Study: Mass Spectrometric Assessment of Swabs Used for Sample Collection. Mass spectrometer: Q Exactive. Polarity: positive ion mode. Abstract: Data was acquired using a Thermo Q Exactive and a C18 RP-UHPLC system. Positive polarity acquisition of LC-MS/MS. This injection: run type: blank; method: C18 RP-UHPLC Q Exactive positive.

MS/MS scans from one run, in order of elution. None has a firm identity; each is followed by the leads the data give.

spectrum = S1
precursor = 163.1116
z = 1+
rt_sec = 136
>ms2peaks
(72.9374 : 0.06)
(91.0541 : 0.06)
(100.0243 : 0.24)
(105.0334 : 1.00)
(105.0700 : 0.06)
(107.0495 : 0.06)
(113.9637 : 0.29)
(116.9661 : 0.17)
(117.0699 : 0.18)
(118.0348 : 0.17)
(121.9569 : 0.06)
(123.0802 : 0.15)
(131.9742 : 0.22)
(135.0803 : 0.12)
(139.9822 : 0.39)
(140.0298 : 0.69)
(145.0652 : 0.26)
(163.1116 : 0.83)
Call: Ion formula C11H15O+; adduct and structure open.

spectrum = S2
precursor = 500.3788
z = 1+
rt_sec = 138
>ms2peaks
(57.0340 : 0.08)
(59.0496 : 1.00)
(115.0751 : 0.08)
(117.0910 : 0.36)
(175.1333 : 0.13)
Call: [M+NH4]+ of C24H50O9, probably PPG (8), CC(O)COC(C)COC(C)COC(C)COC(C)COC(C)COC(C)COC(C)CO. Likely class: Organooxygen compounds.
Annotated peaks: 175.1333 C9H19O3+; 117.0910 C6H13O2+; 115.0751 C6H11O2+; 59.0496 C3H7O+; 57.0340 C3H5O+
Possible structures for C24H50O9 [M+NH4]+ (probability): PPG (8), CC(O)COC(C)COC(C)COC(C)COC(C)COC(C)COC(C)COC(C)CO: 0.72; CC(O)COC(C)COC(C)COC(C)COCC(C)OCC(C)OCC(C)OCC(C)O: 0.06; not listed: 0.22

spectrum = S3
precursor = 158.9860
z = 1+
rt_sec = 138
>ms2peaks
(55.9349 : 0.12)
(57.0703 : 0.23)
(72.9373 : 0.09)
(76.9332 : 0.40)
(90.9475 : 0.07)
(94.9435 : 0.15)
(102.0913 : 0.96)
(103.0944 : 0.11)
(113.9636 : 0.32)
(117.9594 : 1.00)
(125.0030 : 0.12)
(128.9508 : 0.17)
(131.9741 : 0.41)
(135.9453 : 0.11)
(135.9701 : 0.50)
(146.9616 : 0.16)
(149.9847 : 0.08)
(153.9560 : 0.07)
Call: Likely inorganic or metal-containing ion.

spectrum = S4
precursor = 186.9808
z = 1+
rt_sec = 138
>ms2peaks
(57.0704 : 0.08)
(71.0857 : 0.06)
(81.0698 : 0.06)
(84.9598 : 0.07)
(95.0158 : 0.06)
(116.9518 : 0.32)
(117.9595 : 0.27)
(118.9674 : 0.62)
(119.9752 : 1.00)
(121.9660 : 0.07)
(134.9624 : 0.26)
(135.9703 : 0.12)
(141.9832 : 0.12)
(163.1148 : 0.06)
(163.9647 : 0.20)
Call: Likely inorganic or metal-containing ion.

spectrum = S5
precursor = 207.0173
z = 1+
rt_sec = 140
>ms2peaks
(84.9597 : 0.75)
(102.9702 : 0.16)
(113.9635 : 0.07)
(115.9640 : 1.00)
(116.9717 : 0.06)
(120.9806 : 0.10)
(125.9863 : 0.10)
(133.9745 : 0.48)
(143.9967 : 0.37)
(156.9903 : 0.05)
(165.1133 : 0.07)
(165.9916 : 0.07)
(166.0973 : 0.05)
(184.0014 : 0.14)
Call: Likely inorganic or metal-containing ion.

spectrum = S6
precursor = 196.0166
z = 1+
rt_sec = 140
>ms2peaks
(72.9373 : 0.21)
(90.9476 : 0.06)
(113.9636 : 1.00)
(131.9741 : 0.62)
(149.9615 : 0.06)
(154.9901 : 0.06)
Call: Likely inorganic or metal-containing ion.

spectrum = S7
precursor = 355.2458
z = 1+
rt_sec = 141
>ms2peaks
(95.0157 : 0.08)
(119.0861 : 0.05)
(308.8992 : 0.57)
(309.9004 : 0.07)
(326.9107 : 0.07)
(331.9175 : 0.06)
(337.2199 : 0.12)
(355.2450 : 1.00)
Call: Ion formula C18H36NaO5+; adduct and structure open. This ion alone may not settle the call.

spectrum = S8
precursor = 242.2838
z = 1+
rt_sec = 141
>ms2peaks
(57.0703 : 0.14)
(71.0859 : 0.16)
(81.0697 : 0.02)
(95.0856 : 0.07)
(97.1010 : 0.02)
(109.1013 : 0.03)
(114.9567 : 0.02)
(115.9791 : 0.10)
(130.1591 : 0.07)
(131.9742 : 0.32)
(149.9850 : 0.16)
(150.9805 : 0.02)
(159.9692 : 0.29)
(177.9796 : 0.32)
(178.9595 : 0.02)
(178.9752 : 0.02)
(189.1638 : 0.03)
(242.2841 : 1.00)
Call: Ion formula C16H36N+; adduct and structure open.

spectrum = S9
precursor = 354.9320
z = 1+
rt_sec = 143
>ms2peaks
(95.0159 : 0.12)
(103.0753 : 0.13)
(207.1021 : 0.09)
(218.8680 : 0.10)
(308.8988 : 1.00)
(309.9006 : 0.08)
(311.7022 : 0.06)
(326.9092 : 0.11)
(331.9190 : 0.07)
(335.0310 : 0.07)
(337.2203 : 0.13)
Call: Likely inorganic or metal-containing ion.

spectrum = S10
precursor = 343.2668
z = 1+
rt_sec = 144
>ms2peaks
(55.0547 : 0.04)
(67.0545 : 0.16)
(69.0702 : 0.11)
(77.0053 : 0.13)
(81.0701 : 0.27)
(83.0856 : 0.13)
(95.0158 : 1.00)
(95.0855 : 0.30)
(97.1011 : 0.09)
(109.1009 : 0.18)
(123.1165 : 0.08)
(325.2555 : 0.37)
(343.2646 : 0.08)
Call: Ion C20H39O2S+, likely [M+H]+ of C20H38O2S; structure open.
Annotated peaks: 343.2646 C20H39O2S+ precursor; 325.2555 C20H37OS+; 123.1165 C9H15+; 109.1009 C8H13+; 97.1011 C7H13+; 95.0855 C7H11+; 95.0158 C2H7O2S+; 83.0856 C6H11+; 81.0701 C6H9+; 77.0053 C2H5OS+; 69.0702 C5H9+; 67.0545 C5H7+; 55.0547 C4H7+
Possible structures for C20H38O2S [M+H]+ (probability): CCCCCC=CCC=CCCCCCCCCS(=O)CCO (in silico): 0.18; not listed: 0.82

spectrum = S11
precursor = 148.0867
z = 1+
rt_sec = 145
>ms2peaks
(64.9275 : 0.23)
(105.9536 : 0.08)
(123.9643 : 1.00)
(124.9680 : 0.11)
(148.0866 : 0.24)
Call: Best ion formula, uncertain: C8H10N3+. The call may need more than this one scan. Some main peaks are unassigned, so the spectrum may be mixed.

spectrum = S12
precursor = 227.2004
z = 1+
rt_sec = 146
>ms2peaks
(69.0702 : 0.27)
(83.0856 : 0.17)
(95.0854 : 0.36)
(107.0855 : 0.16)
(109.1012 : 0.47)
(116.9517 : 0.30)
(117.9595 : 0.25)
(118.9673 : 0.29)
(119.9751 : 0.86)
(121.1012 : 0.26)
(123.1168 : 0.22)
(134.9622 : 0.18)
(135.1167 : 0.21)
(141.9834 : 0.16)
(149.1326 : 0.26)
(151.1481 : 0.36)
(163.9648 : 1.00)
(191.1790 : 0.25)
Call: Ion C14H27O2+, likely [M+H]+ of C14H26O2; structure open. Some main peaks are unassigned, so the spectrum may be mixed.

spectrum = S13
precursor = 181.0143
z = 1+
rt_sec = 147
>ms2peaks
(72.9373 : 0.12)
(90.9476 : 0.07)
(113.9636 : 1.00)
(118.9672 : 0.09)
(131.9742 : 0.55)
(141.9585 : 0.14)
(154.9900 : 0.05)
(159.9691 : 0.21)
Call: Likely inorganic or metal-containing ion.

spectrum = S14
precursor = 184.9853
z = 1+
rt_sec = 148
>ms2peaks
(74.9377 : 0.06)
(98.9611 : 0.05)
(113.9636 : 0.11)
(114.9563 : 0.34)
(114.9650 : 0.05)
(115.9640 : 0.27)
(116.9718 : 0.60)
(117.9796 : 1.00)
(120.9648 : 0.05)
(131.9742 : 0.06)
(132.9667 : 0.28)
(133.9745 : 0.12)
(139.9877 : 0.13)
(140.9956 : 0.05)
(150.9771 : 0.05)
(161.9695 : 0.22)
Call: Likely inorganic or metal-containing ion.

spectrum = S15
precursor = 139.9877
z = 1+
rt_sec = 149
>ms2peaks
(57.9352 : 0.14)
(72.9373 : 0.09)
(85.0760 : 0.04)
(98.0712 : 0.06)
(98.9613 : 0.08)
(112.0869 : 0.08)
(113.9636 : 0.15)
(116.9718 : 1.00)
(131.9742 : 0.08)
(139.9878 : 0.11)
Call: Likely inorganic or metal-containing ion.

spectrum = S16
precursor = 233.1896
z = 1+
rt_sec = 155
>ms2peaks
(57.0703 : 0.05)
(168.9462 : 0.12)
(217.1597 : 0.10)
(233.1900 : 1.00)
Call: Best ion formula, uncertain: C16H25O+.
Annotated peaks: 233.1900 C16H25O+ precursor; 217.1597 C15H21O+; 57.0703 C4H9+

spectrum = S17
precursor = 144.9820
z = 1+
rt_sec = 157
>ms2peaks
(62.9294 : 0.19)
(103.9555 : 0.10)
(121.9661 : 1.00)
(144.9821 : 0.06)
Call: Likely inorganic or metal-containing ion.

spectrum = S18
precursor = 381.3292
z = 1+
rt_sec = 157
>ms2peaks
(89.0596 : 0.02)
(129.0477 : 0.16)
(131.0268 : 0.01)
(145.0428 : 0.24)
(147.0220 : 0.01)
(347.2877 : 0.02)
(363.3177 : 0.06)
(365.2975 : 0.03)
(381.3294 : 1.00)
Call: Neutral losses: H2O to 363.3177. Low-mass fragments fit 89.0596 C4H9O2+.

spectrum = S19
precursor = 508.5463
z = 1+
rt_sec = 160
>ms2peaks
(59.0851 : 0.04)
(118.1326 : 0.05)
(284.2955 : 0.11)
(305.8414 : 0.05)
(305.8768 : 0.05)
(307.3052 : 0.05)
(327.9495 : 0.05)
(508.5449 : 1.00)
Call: Best ion formula, uncertain: C34H70NO+.

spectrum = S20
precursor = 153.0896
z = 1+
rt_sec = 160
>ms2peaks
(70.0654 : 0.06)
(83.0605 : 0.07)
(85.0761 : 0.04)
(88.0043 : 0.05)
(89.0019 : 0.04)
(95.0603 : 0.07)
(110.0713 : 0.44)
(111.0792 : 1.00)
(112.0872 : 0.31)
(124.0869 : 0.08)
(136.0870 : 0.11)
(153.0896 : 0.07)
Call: Neutral losses: C2H2O to 111.0792. Low-mass fragments fit 136.0870 C7H10N3+, 124.0869 C6H10N3+, 110.0713 C5H8N3+, 95.0603 C5H7N2+, 83.0605 C4H7N2+. Commonly read as 110.0713 (histidine immonium), though other structures fit.

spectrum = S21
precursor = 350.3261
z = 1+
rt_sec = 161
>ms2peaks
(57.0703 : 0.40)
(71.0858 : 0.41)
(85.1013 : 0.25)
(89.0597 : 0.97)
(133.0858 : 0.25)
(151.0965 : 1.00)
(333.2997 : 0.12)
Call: Tentatively 2-[2-(2-tridecoxyethoxy)ethoxy]ethanol, CCCCCCCCCCCCCOCCOCCOCCO or a related isomer (C19H40O4, [M+NH4]+). Likely class: Organooxygen compounds.
Annotated peaks: 333.2997 C19H41O4+; 151.0965 C6H15O4+; 85.1013 C6H13+; 71.0858 C5H11+; 57.0703 C4H9+
Possible structures for C19H40O4 [M+NH4]+ (probability): 2-[2-(2-tridecoxyethoxy)ethoxy]ethanol, CCCCCCCCCCCCCOCCOCCOCCO: 0.59; 2-[2-[2-(11-methyldodecoxy)ethoxy]ethoxy]ethanol, CC(C)CCCCCCCCCCOCCOCCOCCO: 0.07; not listed: 0.34

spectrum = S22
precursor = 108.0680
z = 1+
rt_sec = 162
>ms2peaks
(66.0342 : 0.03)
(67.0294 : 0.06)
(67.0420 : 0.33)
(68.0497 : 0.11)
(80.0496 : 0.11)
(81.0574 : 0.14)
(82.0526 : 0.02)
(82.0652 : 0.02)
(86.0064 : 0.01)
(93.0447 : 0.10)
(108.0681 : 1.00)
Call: Neutral losses: HCN to 81.0574. Low-mass fragments fit 93.0447 C5H5N2+, 80.0496 C5H6N+, 68.0497 C4H6N+, 67.0294 C3H3N2+, 66.0342 C4H4N+.

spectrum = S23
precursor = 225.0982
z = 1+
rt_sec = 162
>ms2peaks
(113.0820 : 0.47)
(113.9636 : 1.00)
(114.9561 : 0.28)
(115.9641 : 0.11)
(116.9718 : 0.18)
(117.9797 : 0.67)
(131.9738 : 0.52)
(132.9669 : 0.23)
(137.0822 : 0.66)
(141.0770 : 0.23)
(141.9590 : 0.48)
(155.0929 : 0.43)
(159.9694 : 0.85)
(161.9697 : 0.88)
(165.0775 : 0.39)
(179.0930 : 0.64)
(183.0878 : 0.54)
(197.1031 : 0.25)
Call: Best ion formula, uncertain: C9H13N4O3+. Some main peaks are unassigned, so the spectrum may be mixed.

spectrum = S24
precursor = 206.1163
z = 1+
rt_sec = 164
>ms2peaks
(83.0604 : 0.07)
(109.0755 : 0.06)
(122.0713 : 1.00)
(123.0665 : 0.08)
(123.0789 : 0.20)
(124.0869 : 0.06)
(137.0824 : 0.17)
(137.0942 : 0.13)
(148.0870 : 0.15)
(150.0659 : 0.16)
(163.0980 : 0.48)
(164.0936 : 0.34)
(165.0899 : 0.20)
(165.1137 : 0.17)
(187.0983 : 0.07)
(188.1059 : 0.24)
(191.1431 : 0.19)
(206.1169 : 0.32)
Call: Neutral losses: H2O to 188.1059. Low-mass fragments fit 148.0870 C8H10N3+, 123.0665 C5H7N4+, 83.0604 C4H7N2+.

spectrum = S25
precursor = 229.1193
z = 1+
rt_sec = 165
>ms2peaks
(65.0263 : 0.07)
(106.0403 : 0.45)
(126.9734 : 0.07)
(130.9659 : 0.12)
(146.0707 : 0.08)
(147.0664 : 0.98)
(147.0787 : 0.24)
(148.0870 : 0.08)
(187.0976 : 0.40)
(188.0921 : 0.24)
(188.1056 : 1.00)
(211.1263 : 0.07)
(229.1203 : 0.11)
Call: Best ion formula, uncertain: C11H13N6+.
Annotated peaks: 229.1203 C11H13N6+ precursor; 188.1056 C10H12N4+•; 187.0976 C10H11N4+; 148.0870 C8H10N3+; 147.0787 C8H9N3+•; 147.0664 C7H7N4+; 146.0707 C8H8N3+; 106.0403 C5H4N3+
